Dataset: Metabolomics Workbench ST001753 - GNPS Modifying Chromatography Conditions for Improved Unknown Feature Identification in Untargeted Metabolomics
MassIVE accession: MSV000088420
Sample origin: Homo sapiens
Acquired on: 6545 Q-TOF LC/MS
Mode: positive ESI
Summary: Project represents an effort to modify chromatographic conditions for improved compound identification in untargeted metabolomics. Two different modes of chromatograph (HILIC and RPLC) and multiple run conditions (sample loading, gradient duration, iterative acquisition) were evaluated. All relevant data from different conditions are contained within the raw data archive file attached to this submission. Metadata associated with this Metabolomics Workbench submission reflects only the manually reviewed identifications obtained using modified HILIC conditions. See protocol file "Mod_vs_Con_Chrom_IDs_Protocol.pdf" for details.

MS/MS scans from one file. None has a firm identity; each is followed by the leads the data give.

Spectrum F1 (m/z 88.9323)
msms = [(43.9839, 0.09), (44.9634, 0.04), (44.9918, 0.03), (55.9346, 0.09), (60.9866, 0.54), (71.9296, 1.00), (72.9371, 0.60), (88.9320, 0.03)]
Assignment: Reads as inorganic or metal-containing ion.

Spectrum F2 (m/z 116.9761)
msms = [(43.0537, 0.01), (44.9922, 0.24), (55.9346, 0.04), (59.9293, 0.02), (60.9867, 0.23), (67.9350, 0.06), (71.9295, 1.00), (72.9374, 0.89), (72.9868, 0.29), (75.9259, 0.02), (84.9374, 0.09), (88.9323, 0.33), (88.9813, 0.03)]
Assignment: Reads as inorganic or metal-containing ion.

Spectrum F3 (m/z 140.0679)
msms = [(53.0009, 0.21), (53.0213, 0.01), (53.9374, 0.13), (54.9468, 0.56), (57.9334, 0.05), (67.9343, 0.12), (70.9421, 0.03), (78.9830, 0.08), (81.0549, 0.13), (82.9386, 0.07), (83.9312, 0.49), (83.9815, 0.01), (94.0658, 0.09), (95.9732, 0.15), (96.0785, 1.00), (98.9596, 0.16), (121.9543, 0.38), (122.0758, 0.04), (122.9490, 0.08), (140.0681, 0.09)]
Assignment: Ion formula probably C5H11NNaO2+. This spectrum alone may not be enough to confirm it. Much of the strong signal is not assigned to this ion.

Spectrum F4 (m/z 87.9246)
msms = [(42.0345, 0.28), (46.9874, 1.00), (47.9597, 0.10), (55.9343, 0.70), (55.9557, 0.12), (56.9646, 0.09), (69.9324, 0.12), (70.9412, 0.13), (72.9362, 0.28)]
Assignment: Reads as inorganic or metal-containing ion.

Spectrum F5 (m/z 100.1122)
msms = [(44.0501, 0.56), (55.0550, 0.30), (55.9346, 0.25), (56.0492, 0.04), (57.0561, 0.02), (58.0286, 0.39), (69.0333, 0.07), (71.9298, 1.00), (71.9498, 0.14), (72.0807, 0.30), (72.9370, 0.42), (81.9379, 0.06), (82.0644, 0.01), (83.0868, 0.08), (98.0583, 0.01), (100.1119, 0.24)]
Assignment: Ion C6H14N+, likely [M+H]+ of C6H13N; structure open. Much of the strong signal is not assigned to this ion.

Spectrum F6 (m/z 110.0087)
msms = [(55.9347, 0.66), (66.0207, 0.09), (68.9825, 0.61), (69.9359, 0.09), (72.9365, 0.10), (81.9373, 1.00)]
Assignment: Reads as inorganic or metal-containing ion.

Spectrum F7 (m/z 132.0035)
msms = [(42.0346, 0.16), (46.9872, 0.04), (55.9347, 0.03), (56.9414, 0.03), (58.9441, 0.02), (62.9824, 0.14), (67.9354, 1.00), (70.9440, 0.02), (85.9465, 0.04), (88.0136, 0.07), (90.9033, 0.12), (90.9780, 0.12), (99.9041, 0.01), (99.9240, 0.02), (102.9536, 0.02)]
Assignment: Reads as inorganic or metal-containing ion.

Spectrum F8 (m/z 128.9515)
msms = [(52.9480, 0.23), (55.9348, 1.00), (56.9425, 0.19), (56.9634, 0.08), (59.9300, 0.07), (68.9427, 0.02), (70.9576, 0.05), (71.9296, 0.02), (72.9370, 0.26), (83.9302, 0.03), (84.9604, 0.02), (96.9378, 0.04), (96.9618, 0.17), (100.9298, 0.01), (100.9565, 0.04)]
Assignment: Reads as inorganic or metal-containing ion.

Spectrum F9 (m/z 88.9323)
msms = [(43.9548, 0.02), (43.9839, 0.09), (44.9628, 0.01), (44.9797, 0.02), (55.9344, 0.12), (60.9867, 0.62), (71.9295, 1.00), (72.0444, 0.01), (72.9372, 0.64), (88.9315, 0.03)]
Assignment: Reads as inorganic or metal-containing ion.

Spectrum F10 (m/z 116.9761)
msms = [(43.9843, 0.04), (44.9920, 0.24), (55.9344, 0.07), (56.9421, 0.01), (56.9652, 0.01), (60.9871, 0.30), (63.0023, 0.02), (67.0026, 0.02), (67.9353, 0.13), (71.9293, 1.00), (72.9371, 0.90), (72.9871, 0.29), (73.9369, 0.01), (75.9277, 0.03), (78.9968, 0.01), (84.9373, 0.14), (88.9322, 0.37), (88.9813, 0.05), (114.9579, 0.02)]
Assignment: Reads as inorganic or metal-containing ion.

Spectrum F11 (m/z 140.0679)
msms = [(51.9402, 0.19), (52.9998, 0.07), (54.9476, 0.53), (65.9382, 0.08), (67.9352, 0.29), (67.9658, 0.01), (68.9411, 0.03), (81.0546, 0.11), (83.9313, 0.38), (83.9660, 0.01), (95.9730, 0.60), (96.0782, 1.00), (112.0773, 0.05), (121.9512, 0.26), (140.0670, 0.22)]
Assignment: Ion formula probably C5H11NNaO2+. This spectrum alone may not be enough to confirm it. Much of the strong signal is not assigned to this ion.

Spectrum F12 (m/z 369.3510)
msms = [(81.0697, 0.35, "C6H9+"), (85.1000, 0.14, "C6H13+"), (95.0848, 0.18, "C7H11+"), (107.0835, 0.09), (109.1004, 0.49, "C8H13+"), (123.1168, 0.14, "C9H15+"), (125.1296, 0.13), (135.1168, 0.06, "C10H15+"), (147.1153, 1.00), (161.1296, 0.27), (162.1340, 0.10), (163.1501, 0.15), (175.1508, 0.10), (177.1628, 0.19, "C13H21+"), (189.1578, 0.08), (201.1633, 0.35, "C15H21+"), (205.1898, 0.13), (217.1942, 0.13, "C16H25+"), (233.2252, 0.22, "C17H29+"), (259.2332, 0.07), (322.7941, 0.14), (369.3500, 0.99, "C27H45+ precursor")]
Assignment: Ion formula C27H45+; adduct and structure open.

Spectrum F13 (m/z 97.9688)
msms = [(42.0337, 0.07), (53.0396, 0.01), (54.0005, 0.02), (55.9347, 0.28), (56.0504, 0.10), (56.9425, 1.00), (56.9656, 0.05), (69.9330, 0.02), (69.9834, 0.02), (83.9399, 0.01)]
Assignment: Reads as inorganic or metal-containing ion.

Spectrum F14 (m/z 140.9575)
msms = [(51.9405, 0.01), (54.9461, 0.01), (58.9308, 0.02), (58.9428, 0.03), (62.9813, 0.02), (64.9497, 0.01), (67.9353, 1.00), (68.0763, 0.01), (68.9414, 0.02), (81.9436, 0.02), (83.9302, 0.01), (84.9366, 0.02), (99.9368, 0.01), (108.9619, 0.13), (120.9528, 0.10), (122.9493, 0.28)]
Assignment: Reads as inorganic or metal-containing ion.

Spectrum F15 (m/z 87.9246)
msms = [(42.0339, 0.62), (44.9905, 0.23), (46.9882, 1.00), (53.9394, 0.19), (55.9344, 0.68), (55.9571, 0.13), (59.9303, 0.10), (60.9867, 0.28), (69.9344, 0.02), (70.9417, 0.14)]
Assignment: Reads as inorganic or metal-containing ion.

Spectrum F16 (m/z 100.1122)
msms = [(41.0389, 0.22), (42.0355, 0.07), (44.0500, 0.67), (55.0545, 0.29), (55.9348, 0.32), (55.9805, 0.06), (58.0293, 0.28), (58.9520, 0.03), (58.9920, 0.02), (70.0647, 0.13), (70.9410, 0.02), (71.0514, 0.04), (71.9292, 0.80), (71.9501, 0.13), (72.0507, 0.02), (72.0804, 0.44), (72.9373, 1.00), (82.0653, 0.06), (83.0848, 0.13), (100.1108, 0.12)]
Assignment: Ion C6H14N+, likely [M+H]+ of C6H13N; structure open. Much of the strong signal is not assigned to this ion.

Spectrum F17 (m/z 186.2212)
msms = [(41.0396, 0.10), (57.0702, 0.29, "C4H9+"), (70.0632, 0.02), (72.9371, 0.07), (74.0969, 0.27, "C4H12N+"), (84.0448, 0.03), (113.9592, 0.01), (128.1412, 0.06), (130.1591, 0.56, "C8H20N+"), (131.1538, 0.04), (133.0191, 0.01), (139.9401, 0.03), (140.9086, 0.07), (186.2205, 1.00, "C12H28N+ precursor")]
Assignment: Ion formula probably C12H28N+. This spectrum alone may not be enough to confirm it.

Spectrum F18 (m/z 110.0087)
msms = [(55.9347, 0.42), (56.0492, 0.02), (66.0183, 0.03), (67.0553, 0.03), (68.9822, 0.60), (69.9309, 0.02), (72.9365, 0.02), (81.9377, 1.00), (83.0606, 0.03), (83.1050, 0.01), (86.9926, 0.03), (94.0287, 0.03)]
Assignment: Reads as inorganic or metal-containing ion.

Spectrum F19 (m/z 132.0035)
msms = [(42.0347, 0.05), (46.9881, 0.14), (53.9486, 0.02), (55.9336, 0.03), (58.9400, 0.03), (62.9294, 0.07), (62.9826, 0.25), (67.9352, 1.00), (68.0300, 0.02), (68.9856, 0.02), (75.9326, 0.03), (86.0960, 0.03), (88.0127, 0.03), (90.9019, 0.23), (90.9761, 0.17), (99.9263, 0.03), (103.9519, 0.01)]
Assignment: Reads as inorganic or metal-containing ion.

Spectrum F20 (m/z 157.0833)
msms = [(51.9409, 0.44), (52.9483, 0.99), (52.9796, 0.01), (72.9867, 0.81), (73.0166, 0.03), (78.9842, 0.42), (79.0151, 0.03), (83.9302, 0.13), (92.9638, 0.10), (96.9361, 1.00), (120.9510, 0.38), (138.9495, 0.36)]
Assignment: Reads as inorganic or metal-containing ion.

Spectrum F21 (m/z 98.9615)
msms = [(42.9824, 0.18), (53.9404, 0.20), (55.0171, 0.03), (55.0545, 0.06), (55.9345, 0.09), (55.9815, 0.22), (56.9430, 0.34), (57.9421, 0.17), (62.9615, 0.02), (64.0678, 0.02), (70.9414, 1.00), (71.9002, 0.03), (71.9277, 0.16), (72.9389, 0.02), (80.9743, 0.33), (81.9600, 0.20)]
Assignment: Reads as inorganic or metal-containing ion.

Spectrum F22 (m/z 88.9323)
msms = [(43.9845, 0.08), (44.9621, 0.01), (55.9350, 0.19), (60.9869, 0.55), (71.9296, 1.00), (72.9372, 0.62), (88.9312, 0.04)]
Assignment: Reads as inorganic or metal-containing ion.
